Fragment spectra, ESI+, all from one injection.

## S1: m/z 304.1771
70.0654[7] C4H8N+
72.0811[11] C4H10N+
74.0603[4]
84.0809[8] C5H10N+
86.0965[14] C5H12N+
98.0600[4]
107.0492[100] C7H7O+ loss of C8H15N5O
108.0526[6]
111.1170[4] C8H15+ loss of C7H7N5O2
120.0808[4]
125.0233[15]
130.0862[4]
145.0971[9] C6H13N2O2+ loss of C9H9N3
159.1129[20] C7H15N2O2+ loss of C8H7N3
173.0920[5]
180.1022[3]
187.1091[5]
217.1339[14] C13H17N2O+ loss of C2H5N3O
245.1282[48] C14H17N2O2+ loss of CH5N3
246.1311[8]
287.1497[6] C15H19N4O2+ loss of NH3
304.1764[52] precursor
[M+H]+ of C15H21N5O2; a weak lead is N=C(N)NCCCC1NC(=O)C(Cc2ccccc2)NC1=O or something close to it. Elutes at 0.9 min.
Ranked candidates for C15H21N5O2 [M+H]+: N=C(N)NCCCC1NC(=O)C(Cc2ccccc2)NC1=O, p=0.26; none of these, p=0.74

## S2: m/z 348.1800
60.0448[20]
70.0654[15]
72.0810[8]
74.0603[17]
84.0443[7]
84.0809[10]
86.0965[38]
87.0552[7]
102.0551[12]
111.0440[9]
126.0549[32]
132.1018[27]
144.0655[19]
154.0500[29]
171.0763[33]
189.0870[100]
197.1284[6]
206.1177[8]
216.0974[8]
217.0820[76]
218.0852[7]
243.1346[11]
Low-mass fragments fit 171.0763 C7H11N2O3+, 144.0655 C6H10NO3+, 102.0551 C4H8NO2+, 87.0552 C3H7N2O+, 86.0965 C5H12N+, 84.0809 C5H10N+, 84.0443 C4H6NO+, 74.0603 C3H8NO+, 72.0810 C4H10N+, 70.0654 C4H8N+, 60.0448 C2H6NO+. Commonly read as 86.0965 (leucine or isoleucine immonium), 70.0654 (proline immonium), though other structures fit. No confident formula. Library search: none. Elutes at 0.9 min.

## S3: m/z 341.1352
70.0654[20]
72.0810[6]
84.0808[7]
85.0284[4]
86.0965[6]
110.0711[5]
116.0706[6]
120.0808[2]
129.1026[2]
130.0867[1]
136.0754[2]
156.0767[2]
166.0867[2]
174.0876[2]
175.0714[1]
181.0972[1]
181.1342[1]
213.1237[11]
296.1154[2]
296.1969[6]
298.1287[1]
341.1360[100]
Low-mass fragments fit 130.0867 C6H12NO2+, 129.1026 C6H13N2O+, 120.0808 C8H10N+, 116.0706 C5H10NO2+, 86.0965 C5H12N+, 85.0284 C4H5O2+, 84.0808 C5H10N+, 72.0810 C4H10N+, 70.0654 C4H8N+. Commonly read as 86.0965 (leucine or isoleucine immonium), 84.0808 (lysine or pipecolate immonium), 70.0654 (proline immonium), though other structures fit. Candidate ion formulas, none certain: C16H17N6O3+, score 0.18. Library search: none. Elutes at 0.9 min.

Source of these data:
Source: Rattus norvegicus
Instrument: Q Exactive
Study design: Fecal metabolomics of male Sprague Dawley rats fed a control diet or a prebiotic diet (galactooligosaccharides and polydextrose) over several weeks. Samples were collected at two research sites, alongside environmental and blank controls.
Run details: material: feces
Study: ONR RatStudy
